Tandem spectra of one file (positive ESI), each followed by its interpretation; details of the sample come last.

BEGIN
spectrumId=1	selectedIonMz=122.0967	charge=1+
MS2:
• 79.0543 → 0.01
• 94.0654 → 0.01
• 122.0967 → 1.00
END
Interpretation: The ion is C8H12N+. This scan alone may not settle the call. Elutes at 9.2 min. CE 30.
Possible structures for C8H11N [M+H]+ (probability): N-ethylaniline, CCNc1ccccc1: 6%; C=C1C=CN2CCCC12 (in silico): 5%; 2-Ethylaniline, CCc1ccccc1N: 3%; not listed: 86%
Peak assignments: m/z 79.0543 C6H7+ (C2H5N lost); m/z 94.0654 C6H8N+ (C2H4 lost); m/z 122.0967 C8H12N+ (precursor)

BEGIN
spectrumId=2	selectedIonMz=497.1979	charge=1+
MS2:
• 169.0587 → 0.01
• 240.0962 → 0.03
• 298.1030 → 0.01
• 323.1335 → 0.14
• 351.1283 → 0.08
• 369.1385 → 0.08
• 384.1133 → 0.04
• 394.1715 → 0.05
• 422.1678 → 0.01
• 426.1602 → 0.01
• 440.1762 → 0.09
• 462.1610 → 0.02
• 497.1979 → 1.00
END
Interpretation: Ion C18H30N6NaO9+, likely [M+Na]+ of C18H30N6O9; structure open. Elutes at 9.1 min. CE 30.
Peak assignments: m/z 169.0587 C5H10N2NaO3+; m/z 240.0962 C8H15N3NaO4+; m/z 351.1283 C13H20N4NaO6+; m/z 369.1385 C13H22N4NaO7+; m/z 384.1133 C12H19N5NaO8+; m/z 394.1715 C15H25N5NaO6+; m/z 426.1602 C15H25N5NaO8+ (C3H5NO lost); m/z 440.1762 C16H27N5NaO8+ (C2H3NO lost); m/z 497.1979 C18H30N6NaO9+ (precursor)

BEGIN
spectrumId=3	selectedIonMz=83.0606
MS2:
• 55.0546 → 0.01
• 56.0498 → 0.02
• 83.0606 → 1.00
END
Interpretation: Ion C4H7N2+, likely [M+H]+ of C4H6N2; structure open. Class: Azoles. This scan alone may not settle the call. Elutes at 9.2 min. CE 30.
Possible structures for C4H6N2 [M+H]+ (probability): Fomepizole, Cc1cn[nH]c1: 47%; 4-methylimidazole, Cc1cnc[nH]1: 5%; N-methylpyrazole, Cn1cccn1: 3%; not listed: 45%
Peak assignments: m/z 56.0498 C3H6N+ (HCN lost); m/z 83.0606 C4H7N2+ (precursor)

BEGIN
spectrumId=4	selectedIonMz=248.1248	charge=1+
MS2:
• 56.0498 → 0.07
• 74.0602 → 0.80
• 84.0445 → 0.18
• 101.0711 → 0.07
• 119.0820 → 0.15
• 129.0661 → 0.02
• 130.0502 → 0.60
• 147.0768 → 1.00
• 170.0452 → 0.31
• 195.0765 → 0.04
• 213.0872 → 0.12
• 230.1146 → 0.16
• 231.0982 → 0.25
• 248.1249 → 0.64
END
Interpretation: Tentatively H-thr-gln-oh, CC(O)C(N)C(=O)NC(CCC(N)=O)C(=O)O or a related isomer (C9H17N3O5, [M+H]+). Class: Carboxylic acids and derivatives. Elutes at 9.3 min. CE 30.
Possible structures for C9H17N3O5 [M+H]+ (probability): H-thr-gln-oh, CC(O)C(N)C(=O)NC(CCC(N)=O)C(=O)O: 56%; not listed: 44%
Peak assignments: m/z 56.0498 C3H6N+; m/z 74.0602 C3H8NO+; m/z 84.0445 C4H6NO+; m/z 101.0711 C4H9N2O+; m/z 119.0820 C4H11N2O2+; m/z 130.0502 C5H8NO3+; m/z 147.0768 C5H11N2O3+; m/z 170.0452 C7H8NO4+ (C2H10N2O lost); m/z 213.0872 C9H13N2O4+ (H2O + NH3 lost); m/z 230.1146 C9H16N3O4+ (H2O lost); m/z 231.0982 C9H15N2O5+ (NH3 lost); m/z 248.1249 C9H18N3O5+ (precursor)

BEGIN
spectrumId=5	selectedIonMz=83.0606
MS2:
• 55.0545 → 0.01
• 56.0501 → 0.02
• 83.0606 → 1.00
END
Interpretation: Ion C4H7N2+, likely [M+H]+ of C4H6N2; structure open. Elutes at 9.1 min. CE 30.
Possible structures for C4H6N2 [M+H]+ (probability): Fomepizole, Cc1cn[nH]c1: 35%; 4-methylimidazole, Cc1cnc[nH]1: 5%; N-methylpyrazole, Cn1cccn1: 4%; 5-methyl-1H-pyrazole, Cc1ccn[nH]1: 3%; 1-Methylimidazole, Cn1ccnc1: 3%; not listed: 50%
Peak assignments: m/z 56.0501 C3H6N+ (HCN lost); m/z 83.0606 C4H7N2+ (precursor)

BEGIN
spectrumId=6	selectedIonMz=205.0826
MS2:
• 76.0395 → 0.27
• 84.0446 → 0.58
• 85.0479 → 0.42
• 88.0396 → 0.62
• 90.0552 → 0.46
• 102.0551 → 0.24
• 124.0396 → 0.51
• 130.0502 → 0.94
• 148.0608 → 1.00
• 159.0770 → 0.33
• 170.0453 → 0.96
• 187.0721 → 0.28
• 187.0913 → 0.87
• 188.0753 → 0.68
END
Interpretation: [M+H]+ of C7H12N2O5; probably glycyl-glutamate, NCC(=O)NC(CCC(=O)O)C(=O)O or a near isomer. Class: Carboxylic acids and derivatives. Elutes at 9.2 min. CE 30.
Possible structures for C7H12N2O5 [M+H]+ (probability): glycyl-glutamate, NCC(=O)NC(CCC(=O)O)C(=O)O: 72%; not listed: 28%
Peak assignments: m/z 76.0395 C2H6NO2+; m/z 84.0446 C4H6NO+; m/z 88.0396 C3H6NO2+; m/z 90.0552 C3H8NO2+; m/z 102.0551 C4H8NO2+; m/z 124.0396 C6H6NO2+ (CH7NO3 lost); m/z 130.0502 C5H8NO3+ (C2H5NO2 lost); m/z 148.0608 C5H10NO4+ (C2H3NO lost); m/z 159.0770 C6H11N2O3+ (CH2O2 lost); m/z 170.0453 C7H8NO4+ (H2O + NH3 lost); m/z 187.0721 C7H11N2O4+ (H2O lost)

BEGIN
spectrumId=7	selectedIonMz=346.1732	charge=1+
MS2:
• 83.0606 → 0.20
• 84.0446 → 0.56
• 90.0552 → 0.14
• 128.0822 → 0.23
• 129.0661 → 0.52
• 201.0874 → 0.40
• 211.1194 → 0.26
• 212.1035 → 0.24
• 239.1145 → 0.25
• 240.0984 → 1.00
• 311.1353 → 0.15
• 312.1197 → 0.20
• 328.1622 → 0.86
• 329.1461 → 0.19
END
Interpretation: Tentatively Gln-Gln-Ala, CC(NC(=O)C(CCC(N)=O)NC(=O)C(N)CCC(N)=O)C(=O)O or a related isomer (C13H23N5O6, [M+H]+). Class: Polypeptides. Elutes at 9.3 min. CE 30.
Possible structures for C13H23N5O6 [M+H]+ (probability): Gln-Gln-Ala, CC(NC(=O)C(CCC(N)=O)NC(=O)C(N)CCC(N)=O)C(=O)O: 35%; not listed: 65%
Peak assignments: m/z 83.0606 C4H7N2+; m/z 84.0446 C4H6NO+; m/z 90.0552 C3H8NO2+; m/z 128.0822 C5H10N3O+; m/z 129.0661 C5H9N2O2+; m/z 201.0874 C8H13N2O4+; m/z 211.1194 C9H15N4O2+; m/z 212.1035 C9H14N3O3+; m/z 239.1145 C10H15N4O3+; m/z 240.0984 C10H14N3O4+; m/z 311.1353 C13H19N4O5+ (H2O + NH3 lost); m/z 328.1622 C13H22N5O5+ (H2O lost); m/z 329.1461 C13H21N4O6+ (NH3 lost)

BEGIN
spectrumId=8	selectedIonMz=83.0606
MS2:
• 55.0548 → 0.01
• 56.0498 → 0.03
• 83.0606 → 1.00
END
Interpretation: Ion C4H7N2+, likely [M+H]+ of C4H6N2; structure open. This scan alone may not settle the call. Elutes at 9.3 min. CE 30.
Possible structures for C4H6N2 [M+H]+ (probability): Fomepizole, Cc1cn[nH]c1: 31%; 4-methylimidazole, Cc1cnc[nH]1: 5%; N-methylpyrazole, Cn1cccn1: 3%; 5-methyl-1H-pyrazole, Cc1ccn[nH]1: 3%; 1-Methylimidazole, Cn1ccnc1: 3%; not listed: 55%
Peak assignments: m/z 56.0498 C3H6N+ (HCN lost); m/z 83.0606 C4H7N2+ (precursor)

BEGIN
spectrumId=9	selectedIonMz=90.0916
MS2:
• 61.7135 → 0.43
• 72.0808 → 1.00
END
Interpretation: [M+H]+ of C4H11NO, probably Dimethylethanolamine, CN(C)CCO. Class: Organonitrogen compounds. This scan alone may not settle the call. Elutes at 9.1 min. CE 30.
Possible structures for C4H11NO [M+H]+ (probability): Dimethylethanolamine, CN(C)CCO: 75%; not listed: 25%
Peak assignments: m/z 72.0808 C4H10N+ (H2O lost)

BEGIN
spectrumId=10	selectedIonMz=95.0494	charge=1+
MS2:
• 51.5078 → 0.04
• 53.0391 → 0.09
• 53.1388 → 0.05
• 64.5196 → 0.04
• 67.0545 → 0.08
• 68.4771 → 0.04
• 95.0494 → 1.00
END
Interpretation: Tentatively Phenol, Oc1ccccc1 (C6H6O, [M+H]+). Elutes at 9.0 min. CE 30.
Possible structures for C6H6O [M+H]+ (probability): Phenol, Oc1ccccc1: 70%; bicyclo[2.2.0]hex-5-en-2-one, O=C1CC2C=CC12: 4%; not listed: 26%
Peak assignments: m/z 53.0391 C4H5+ (C2H2O lost); m/z 67.0545 C5H7+ (CO lost); m/z 95.0494 C6H7O+ (precursor)

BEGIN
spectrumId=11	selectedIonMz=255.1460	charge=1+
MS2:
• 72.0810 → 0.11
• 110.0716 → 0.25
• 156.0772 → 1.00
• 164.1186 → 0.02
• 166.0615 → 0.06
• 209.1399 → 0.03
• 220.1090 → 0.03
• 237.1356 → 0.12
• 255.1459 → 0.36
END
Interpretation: Tentatively valylhistidine, CC(C)C(N)C(=O)NC(Cc1cnc[nH]1)C(=O)O or a related isomer (C11H18N4O3, [M+H]+). Class: Carboxylic acids and derivatives. Elutes at 9.3 min. CE 30.
Possible structures for C11H18N4O3 [M+H]+ (probability): valylhistidine, CC(C)C(N)C(=O)NC(Cc1cnc[nH]1)C(=O)O: 67%; not listed: 33%
Peak assignments: m/z 72.0810 C4H10N+; m/z 110.0716 C5H8N3+; m/z 156.0772 C6H10N3O2+ (C5H9NO lost); m/z 166.0615 C7H8N3O2+ (C4H11NO lost); m/z 237.1356 C11H17N4O2+ (H2O lost); m/z 255.1459 C11H19N4O3+ (precursor)

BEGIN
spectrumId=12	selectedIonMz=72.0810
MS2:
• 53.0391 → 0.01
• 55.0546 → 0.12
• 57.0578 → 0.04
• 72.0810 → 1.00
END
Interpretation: Ion C4H10N+, likely [M+H]+ of C4H9N; structure open. Elutes at 9.2 min. CE 30.
Possible structures (probability): Pyrrolidine, C1CCNC1 as [M+H]+: 25%; 1-amino-2-methylpropan-2-ol, CC(C)(O)CN as [M+H-H2O]+: 5%; not listed: 70%
Peak assignments: m/z 55.0546 C4H7+ (NH3 lost); m/z 72.0810 C4H10N+ (precursor)

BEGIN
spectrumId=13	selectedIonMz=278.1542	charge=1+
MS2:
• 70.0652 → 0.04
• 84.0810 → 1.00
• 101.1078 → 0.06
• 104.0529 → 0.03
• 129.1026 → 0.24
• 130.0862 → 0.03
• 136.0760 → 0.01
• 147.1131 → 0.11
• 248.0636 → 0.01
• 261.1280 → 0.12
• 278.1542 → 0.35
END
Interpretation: Tentatively Lys-Met, CSCCC(NC(=O)C(N)CCCCN)C(=O)O or a related isomer (C11H23N3O3S, [M+H]+). Class: Carboxylic acids and derivatives. Elutes at 9.3 min. CE 30.
Possible structures for C11H23N3O3S [M+H]+ (probability): Lys-Met, CSCCC(NC(=O)C(N)CCCCN)C(=O)O: 54%; methionyllysine, CSCCC(N)C(=O)NC(CCCCN)C(=O)O: 5%; not listed: 41%
Peak assignments: m/z 84.0810 C5H10N+; m/z 101.1078 C5H13N2+; m/z 129.1026 C6H13N2O+; m/z 147.1131 C6H15N2O2+; m/z 261.1280 C11H21N2O3S+ (NH3 lost); m/z 278.1542 C11H24N3O3S+ (precursor)

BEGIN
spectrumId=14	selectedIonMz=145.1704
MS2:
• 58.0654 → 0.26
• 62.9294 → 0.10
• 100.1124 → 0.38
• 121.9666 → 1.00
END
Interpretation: Ion formula probably C8H21N2+. Much of the strong signal is not assigned to this ion. The spectrum may be mixed. Elutes at 9.1 min. CE 30.

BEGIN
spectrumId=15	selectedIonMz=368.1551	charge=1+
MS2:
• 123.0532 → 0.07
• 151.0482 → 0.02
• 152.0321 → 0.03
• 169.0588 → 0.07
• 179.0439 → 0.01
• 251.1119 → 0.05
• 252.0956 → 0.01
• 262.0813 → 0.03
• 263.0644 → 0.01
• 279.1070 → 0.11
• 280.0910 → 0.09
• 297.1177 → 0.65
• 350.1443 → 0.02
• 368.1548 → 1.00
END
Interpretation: Tentatively Gln-Gln-Ala, CC(NC(=O)C(CCC(N)=O)NC(=O)C(N)CCC(N)=O)C(=O)O or a related isomer (C13H23N5O6, [M+Na]+). Class: Polypeptides. This ion alone may not settle the call. Elutes at 9.3 min. CE 30.
Peak assignments: m/z 123.0532 C4H8N2NaO+; m/z 152.0321 C5H7NNaO3+; m/z 169.0588 C5H10N2NaO3+; m/z 251.1119 C9H16N4NaO3+; m/z 262.0813 C10H13N3NaO4+; m/z 279.1070 C10H16N4NaO4+ (C3H7NO2 lost); m/z 280.0910 C10H15N3NaO5+ (C3H8N2O lost); m/z 297.1177 C10H18N4NaO5+ (C3H5NO lost); m/z 368.1548 C13H23N5NaO6+ (precursor)

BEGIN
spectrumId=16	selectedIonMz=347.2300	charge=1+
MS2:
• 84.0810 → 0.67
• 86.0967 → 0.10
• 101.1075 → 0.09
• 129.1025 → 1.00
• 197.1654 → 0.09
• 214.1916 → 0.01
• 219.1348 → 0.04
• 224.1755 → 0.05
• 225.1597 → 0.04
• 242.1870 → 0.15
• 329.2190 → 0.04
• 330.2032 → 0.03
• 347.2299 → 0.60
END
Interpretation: Tentatively Lys-Leu-Ser, CC(C)CC(NC(=O)C(N)CCCCN)C(=O)NC(CO)C(=O)O or a related isomer (C15H30N4O5, [M+H]+). Class: Polypeptides. Elutes at 9.2 min. CE 30.
Possible structures for C15H30N4O5 [M+H]+ (probability): Lys-Leu-Ser, CC(C)CC(NC(=O)C(N)CCCCN)C(=O)NC(CO)C(=O)O: 21%; Lys-Ile-Ser, CCC(C)C(NC(=O)C(N)CCCCN)C(=O)NC(CO)C(=O)O: 5%; not listed: 74%
Peak assignments: m/z 84.0810 C5H10N+; m/z 86.0967 C5H12N+; m/z 101.1075 C5H13N2+; m/z 129.1025 C6H13N2O+; m/z 197.1654 C11H21N2O+; m/z 224.1755 C12H22N3O+; m/z 225.1597 C12H21N2O2+; m/z 242.1870 C12H24N3O2+; m/z 347.2299 C15H31N4O5+ (precursor)

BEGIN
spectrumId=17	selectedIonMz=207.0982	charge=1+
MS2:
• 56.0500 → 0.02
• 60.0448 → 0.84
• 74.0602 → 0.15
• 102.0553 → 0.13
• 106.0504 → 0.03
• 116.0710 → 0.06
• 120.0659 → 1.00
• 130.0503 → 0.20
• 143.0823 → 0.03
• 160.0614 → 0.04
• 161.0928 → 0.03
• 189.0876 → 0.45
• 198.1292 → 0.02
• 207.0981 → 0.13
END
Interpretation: [M+H]+ of C7H14N2O5; probably Serinylthreonine, CC(O)C(NC(=O)C(N)CO)C(=O)O or a near isomer. Class: Carboxylic acids and derivatives. Elutes at 9.2 min. CE 30.
Possible structures for C7H14N2O5 [M+H]+ (probability): Serinylthreonine, CC(O)C(NC(=O)C(N)CO)C(=O)O: 70%; not listed: 30%
Peak assignments: m/z 60.0448 C2H6NO+; m/z 74.0602 C3H8NO+; m/z 102.0553 C4H8NO2+; m/z 116.0710 C5H10NO2+ (C2H5NO3 lost); m/z 120.0659 C4H10NO3+ (C3H5NO2 lost); m/z 130.0503 C5H8NO3+ (C2H7NO2 lost); m/z 189.0876 C7H13N2O4+ (H2O lost); m/z 207.0981 C7H15N2O5+ (precursor)

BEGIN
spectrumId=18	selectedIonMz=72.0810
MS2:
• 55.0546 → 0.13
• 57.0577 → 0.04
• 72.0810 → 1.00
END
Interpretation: The ion is C4H10N+. Elutes at 9.1 min. CE 30.
Peak assignments: m/z 55.0546 C4H7+ (NH3 lost); m/z 72.0810 C4H10N+ (precursor)

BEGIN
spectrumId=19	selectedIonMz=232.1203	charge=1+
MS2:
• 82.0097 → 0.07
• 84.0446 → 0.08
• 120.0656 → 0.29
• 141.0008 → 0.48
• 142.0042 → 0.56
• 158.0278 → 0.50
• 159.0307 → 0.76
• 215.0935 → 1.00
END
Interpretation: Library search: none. No confident formula. Neutral losses: NH3 to 215.0935. Small ions: 84.0446 C4H6NO+. Elutes at 9.3 min. CE 30.

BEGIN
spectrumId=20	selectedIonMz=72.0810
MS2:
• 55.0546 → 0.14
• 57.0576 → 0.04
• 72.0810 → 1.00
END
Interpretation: The ion is C4H10N+. Elutes at 9.0 min. CE 30.
Peak assignments: m/z 55.0546 C4H7+ (NH3 lost); m/z 72.0810 C4H10N+ (precursor)

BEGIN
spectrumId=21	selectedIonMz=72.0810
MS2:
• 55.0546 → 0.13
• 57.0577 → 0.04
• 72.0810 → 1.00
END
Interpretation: The ion is C4H10N+. Possibly formed in the source. Elutes at 9.3 min. CE 30.
Peak assignments: m/z 55.0546 C4H7+ (NH3 lost); m/z 72.0810 C4H10N+ (precursor)

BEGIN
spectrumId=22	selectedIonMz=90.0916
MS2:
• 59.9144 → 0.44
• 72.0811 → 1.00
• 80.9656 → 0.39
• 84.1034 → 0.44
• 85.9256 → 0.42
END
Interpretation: Ion C4H12NO+, likely [M+H]+ of C4H11NO; structure open. Much of the strong signal is not assigned to this ion. Elutes at 9.2 min. CE 30.

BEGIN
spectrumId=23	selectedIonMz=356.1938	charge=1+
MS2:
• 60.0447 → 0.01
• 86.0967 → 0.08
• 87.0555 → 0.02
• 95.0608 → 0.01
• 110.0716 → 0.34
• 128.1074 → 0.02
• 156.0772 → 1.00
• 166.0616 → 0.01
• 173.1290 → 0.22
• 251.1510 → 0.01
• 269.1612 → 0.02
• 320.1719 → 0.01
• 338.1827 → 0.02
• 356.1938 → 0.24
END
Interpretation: Tentatively CC(C)CC(N)C(=O)NC(CO)C(=O)NC(Cc1cnc[nH]1)C(=O)O or a related isomer (C15H25N5O5, [M+H]+). Class: Polypeptides. Elutes at 9.3 min. CE 30.
Possible structures for C15H25N5O5 [M+H]+ (probability): CC(C)CC(N)C(=O)NC(CO)C(=O)NC(Cc1cnc[nH]1)C(=O)O: 9%; CCC(C)C(N)C(=O)NC(CO)C(=O)NC(Cc1cnc[nH]1)C(=O)O: 3%; not listed: 88%
Peak assignments: m/z 86.0967 C5H12N+; m/z 110.0716 C5H8N3+; m/z 156.0772 C6H10N3O2+; m/z 173.1290 C8H17N2O2+; m/z 356.1938 C15H26N5O5+ (precursor)

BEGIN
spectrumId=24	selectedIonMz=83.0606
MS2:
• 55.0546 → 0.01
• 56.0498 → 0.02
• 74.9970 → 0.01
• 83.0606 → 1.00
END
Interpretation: Ion C4H7N2+, likely [M+H]+ of C4H6N2; structure open. Elutes at 9.1 min. CE 30.
Possible structures for C4H6N2 [M+H]+ (probability): Fomepizole, Cc1cn[nH]c1: 33%; 2-Methylimidazole, Cc1ncc[nH]1: 7%; 1-Methylimidazole, Cn1ccnc1: 7%; not listed: 53%
Peak assignments: m/z 56.0498 C3H6N+ (HCN lost); m/z 83.0606 C4H7N2+ (precursor)

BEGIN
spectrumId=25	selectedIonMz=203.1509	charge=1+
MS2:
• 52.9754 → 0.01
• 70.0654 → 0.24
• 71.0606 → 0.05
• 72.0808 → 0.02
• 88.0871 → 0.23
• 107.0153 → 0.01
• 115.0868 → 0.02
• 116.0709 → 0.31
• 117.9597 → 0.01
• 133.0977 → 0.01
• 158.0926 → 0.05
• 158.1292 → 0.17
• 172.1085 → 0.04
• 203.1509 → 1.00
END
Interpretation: Tentatively Symmetric dimethylarginine, CN=C(NC)NCCCC(N)C(=O)O (C8H18N4O2, [M+H]+). Class: Carboxylic acids and derivatives. Elutes at 9.1 min. CE 30.
Possible structures for C8H18N4O2 [M+H]+ (probability): Symmetric dimethylarginine, CN=C(NC)NCCCC(N)C(=O)O: 53%; N,N-dimethylarginine, [H]N=C(NCCCC(N)C(=O)O)N(C)C: 12%; not listed: 35%
Peak assignments: m/z 70.0654 C4H8N+; m/z 71.0606 C3H7N2+; m/z 72.0808 C4H10N+; m/z 88.0871 C3H10N3+; m/z 115.0868 C5H11N2O+ (C3H8N2O lost); m/z 116.0709 C5H10NO2+ (C3H9N3 lost); m/z 133.0977 C5H13N2O2+ (C3H6N2 lost); m/z 158.0926 C6H12N3O2+ (C2H7N lost); m/z 158.1292 C7H16N3O+ (CH3NO lost); m/z 172.1085 C7H14N3O2+ (CH5N lost); m/z 203.1509 C8H19N4O2+ (precursor)

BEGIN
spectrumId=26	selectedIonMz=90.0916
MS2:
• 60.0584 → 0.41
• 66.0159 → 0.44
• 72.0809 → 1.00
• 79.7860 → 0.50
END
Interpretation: Ion C4H12NO+, likely [M+H]+ of C4H11NO; structure open. Elutes at 9.3 min. CE 30.

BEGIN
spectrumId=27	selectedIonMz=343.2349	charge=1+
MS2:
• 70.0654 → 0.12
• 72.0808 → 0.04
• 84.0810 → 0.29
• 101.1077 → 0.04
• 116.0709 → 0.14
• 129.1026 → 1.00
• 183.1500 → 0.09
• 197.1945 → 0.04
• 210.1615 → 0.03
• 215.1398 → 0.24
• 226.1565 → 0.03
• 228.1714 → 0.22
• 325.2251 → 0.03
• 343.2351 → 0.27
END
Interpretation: Tentatively Lys-Val-Pro, CC(C)C(NC(=O)C(N)CCCCN)C(=O)N1CCCC1C(=O)O or a related isomer (C16H30N4O4, [M+H]+). Class: Carboxylic acids and derivatives. Elutes at 9.2 min. CE 30.
Possible structures for C16H30N4O4 [M+H]+ (probability): Lys-Val-Pro, CC(C)C(NC(=O)C(N)CCCCN)C(=O)N1CCCC1C(=O)O: 68%; not listed: 32%
Peak assignments: m/z 70.0654 C4H8N+; m/z 72.0808 C4H10N+; m/z 84.0810 C5H10N+; m/z 116.0709 C5H10NO2+; m/z 129.1026 C6H13N2O+; m/z 183.1500 C10H19N2O+; m/z 215.1398 C10H19N2O3+; m/z 228.1714 C11H22N3O2+; m/z 343.2351 C16H31N4O4+ (precursor)

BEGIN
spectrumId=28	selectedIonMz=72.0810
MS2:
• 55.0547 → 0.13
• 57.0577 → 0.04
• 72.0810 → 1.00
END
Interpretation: The ion is C4H10N+. Elutes at 9.2 min. CE 30.
Peak assignments: m/z 55.0547 C4H7+ (NH3 lost); m/z 72.0810 C4H10N+ (precursor)

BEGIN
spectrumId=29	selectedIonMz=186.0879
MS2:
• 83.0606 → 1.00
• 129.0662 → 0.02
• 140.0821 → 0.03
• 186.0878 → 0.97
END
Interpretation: Ion C7H12N3O3+, likely [M+H]+ of C7H11N3O3; structure open. Elutes at 9.2 min. CE 30.
Peak assignments: m/z 83.0606 C4H7N2+; m/z 186.0878 C7H12N3O3+ (precursor)

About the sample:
Sample origin: Homo sapiens
MS platform: Thermo Q Exactive Plus Orbitrap
Material: jejunum lumen supernatant
Method: HILIC, positive mode
Time: time point 3
Run details: factor: Time point 3
Study: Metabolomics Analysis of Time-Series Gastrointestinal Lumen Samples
